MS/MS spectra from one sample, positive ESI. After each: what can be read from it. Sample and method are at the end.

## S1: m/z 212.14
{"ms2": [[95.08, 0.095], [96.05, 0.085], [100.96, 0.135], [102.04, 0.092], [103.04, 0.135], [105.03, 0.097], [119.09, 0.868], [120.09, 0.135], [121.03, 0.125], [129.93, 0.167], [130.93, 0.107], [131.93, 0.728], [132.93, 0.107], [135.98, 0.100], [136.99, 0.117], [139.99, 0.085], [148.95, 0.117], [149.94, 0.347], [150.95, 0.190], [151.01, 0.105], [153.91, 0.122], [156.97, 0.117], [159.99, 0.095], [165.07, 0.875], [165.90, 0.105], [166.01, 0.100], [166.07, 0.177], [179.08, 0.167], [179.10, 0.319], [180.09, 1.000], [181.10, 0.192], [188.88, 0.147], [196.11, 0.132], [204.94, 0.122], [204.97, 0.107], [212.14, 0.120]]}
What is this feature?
Best ion formula, uncertain: C15H18N+. RT 429 s.

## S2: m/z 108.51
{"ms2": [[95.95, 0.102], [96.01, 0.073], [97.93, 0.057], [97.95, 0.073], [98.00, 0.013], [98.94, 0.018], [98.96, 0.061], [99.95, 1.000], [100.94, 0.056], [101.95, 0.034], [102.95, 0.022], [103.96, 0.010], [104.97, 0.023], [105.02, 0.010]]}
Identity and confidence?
Reads as inorganic or metal-containing ion. Confidence 0.80. RT 440 s.

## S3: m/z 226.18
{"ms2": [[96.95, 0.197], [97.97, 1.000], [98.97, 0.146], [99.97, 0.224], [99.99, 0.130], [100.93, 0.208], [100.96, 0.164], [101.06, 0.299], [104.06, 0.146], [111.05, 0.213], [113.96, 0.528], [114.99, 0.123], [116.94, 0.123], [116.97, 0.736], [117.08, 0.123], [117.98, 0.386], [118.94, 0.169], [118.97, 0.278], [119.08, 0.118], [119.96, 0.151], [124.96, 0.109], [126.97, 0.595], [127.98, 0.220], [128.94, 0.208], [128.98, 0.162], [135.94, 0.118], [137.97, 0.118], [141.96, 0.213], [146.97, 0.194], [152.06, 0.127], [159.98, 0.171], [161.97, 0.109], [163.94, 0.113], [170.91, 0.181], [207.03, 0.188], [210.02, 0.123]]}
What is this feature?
Best ion formula, uncertain: C13H24NO2+. This ion alone may not settle the call. RT 454 s.

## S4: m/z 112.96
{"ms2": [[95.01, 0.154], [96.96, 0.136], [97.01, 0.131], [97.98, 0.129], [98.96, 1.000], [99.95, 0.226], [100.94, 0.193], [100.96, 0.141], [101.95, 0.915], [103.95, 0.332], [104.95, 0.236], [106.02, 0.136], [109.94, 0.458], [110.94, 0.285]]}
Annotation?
Reads as inorganic or metal-containing ion. Confidence 0.80. RT 468 s.

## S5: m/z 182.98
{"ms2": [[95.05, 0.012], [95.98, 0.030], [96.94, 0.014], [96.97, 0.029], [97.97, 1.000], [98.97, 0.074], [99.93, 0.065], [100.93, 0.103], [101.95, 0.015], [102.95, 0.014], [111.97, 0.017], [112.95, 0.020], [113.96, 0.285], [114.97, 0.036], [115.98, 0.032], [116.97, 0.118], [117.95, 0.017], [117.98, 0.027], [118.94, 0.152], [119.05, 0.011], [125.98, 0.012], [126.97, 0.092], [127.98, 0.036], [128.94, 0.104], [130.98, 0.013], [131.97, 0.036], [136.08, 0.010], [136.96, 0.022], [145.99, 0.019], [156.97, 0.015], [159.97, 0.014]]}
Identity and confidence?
Reads as inorganic or metal-containing ion. Confidence 0.80. RT 481 s.

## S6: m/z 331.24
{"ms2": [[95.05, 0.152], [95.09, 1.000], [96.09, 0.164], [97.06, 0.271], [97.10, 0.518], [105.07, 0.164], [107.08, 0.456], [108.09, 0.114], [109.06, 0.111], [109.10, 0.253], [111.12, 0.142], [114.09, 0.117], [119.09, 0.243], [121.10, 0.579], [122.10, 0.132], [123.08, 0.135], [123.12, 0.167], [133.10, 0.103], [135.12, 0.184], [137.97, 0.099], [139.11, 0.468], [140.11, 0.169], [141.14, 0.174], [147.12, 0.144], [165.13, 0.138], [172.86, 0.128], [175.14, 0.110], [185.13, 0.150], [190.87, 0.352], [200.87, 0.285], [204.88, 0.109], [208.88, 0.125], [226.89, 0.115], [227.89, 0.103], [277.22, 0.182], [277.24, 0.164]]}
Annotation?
Best ion formula, uncertain: C18H35O5+. This scan alone may not settle the call. Confidence 0.67. RT 499 s.

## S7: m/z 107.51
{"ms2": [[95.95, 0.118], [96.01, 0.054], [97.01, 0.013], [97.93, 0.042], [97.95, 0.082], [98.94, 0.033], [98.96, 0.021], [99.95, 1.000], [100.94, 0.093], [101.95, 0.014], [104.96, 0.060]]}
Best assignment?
Reads as inorganic or metal-containing ion. Confidence 0.80. RT 505 s.

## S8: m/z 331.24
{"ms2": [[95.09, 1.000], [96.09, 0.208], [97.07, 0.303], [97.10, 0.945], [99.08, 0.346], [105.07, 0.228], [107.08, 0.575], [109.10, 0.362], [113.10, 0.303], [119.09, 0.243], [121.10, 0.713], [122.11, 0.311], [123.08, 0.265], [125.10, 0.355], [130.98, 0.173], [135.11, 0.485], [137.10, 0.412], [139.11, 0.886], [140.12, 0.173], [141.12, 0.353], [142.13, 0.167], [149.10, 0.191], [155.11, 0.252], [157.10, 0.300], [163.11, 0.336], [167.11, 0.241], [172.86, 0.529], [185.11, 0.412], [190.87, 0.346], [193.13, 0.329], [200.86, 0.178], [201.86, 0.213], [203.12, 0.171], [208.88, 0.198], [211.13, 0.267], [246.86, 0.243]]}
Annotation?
Best ion formula, uncertain: C18H35O5+. RT 507 s.

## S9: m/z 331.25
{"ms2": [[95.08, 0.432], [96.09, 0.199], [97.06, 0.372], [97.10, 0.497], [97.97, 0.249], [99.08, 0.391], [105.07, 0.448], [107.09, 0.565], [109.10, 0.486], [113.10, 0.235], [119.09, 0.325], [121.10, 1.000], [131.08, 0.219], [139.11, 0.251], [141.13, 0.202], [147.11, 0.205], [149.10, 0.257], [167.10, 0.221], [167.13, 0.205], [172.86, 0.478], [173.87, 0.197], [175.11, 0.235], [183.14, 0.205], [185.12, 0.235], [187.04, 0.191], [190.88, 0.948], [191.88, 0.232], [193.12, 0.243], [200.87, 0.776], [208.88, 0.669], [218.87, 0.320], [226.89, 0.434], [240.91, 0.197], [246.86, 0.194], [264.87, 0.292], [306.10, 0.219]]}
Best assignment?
Best ion formula, uncertain: C18H35O5+. This scan alone may not settle the call. RT 508 s.

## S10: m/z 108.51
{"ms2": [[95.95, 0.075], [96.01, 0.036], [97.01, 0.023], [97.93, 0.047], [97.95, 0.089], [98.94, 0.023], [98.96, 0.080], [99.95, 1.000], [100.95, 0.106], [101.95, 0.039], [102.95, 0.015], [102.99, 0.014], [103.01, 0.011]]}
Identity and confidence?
Reads as inorganic or metal-containing ion. Confidence 0.80. RT 521 s.

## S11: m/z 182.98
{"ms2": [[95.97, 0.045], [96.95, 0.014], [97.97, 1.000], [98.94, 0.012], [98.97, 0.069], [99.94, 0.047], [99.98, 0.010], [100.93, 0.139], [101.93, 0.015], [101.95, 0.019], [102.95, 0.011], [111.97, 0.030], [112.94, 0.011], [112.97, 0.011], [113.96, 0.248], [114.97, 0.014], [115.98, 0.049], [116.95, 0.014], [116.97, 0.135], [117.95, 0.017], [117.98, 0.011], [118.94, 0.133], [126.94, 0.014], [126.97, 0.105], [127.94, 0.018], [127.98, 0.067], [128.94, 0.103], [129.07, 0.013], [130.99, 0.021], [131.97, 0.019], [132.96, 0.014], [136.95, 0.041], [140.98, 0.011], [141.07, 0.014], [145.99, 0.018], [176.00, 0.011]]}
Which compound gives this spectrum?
Reads as inorganic or metal-containing ion. Confidence 0.80. RT 526 s.

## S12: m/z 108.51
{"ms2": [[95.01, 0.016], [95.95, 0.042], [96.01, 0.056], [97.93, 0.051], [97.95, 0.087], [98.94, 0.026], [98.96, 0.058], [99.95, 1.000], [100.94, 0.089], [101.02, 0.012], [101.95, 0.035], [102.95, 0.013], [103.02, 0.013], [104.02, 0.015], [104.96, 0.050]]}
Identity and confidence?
Reads as inorganic or metal-containing ion. Confidence 0.80. RT 526 s.

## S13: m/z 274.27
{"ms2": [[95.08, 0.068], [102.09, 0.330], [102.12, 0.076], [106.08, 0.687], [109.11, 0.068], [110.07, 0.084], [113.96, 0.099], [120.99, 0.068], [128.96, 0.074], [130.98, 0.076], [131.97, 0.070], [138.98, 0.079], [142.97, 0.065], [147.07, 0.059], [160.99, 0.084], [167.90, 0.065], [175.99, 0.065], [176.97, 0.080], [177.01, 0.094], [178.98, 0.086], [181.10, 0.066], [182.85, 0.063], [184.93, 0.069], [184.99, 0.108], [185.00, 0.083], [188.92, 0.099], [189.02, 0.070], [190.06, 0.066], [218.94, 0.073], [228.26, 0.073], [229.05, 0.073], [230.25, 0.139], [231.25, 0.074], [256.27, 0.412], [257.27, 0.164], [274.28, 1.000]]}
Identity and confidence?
Best ion formula, uncertain: C16H36NO2+. Confidence 0.80. RT 534 s.
Structure candidates, most likely first: 30% Palmitic acid, CCCCCCCCCCCCCCCC(=O)O as [M+NH4]+ | 6% Lauryldiethanolamine, CCCCCCCCCCCCN(CCO)CCO as [M+H]+ | 64% not listed

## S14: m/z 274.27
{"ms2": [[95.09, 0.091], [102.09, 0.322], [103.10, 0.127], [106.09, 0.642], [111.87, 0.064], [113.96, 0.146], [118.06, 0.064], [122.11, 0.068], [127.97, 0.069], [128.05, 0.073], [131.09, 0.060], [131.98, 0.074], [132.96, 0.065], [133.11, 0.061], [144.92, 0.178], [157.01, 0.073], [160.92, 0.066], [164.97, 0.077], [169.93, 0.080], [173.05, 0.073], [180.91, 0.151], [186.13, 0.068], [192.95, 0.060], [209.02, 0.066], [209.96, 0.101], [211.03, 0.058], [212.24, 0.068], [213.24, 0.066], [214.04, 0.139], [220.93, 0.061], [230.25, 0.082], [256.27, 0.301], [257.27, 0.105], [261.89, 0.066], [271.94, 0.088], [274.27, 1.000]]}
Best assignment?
Best ion formula, uncertain: C16H36NO2+. RT 536 s.

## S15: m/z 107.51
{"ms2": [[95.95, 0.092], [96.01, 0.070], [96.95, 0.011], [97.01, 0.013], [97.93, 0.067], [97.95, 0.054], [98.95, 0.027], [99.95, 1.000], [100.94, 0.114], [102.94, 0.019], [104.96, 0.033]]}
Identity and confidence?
Reads as inorganic or metal-containing ion. Confidence 0.80. RT 538 s.

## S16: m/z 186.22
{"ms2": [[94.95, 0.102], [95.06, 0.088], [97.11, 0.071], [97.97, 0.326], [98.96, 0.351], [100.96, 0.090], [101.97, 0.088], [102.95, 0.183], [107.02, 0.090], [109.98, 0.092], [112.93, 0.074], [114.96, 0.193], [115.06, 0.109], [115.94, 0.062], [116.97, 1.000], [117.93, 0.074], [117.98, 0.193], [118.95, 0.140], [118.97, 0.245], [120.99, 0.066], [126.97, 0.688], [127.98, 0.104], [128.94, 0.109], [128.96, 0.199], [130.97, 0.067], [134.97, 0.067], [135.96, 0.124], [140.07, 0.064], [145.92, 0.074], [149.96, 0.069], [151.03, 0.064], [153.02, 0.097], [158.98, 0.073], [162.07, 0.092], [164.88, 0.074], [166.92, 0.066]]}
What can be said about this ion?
Best ion formula, uncertain: C12H28N+. This scan alone may not settle the call. RT 539 s.

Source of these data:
MS platform: compact
Preparation in this study: Cultures grown on Cheese Curd Agar, extracted with acetonitrile, analysed by LC-MS/MS on a Bruker compact instrument.
Run type: medium control
Method: LC-MS/MS, Bruker compact
Extract: acetonitrile
Medium: Cheese Curd Agar
Project: 20200304 WT laeA P.solitum extracts
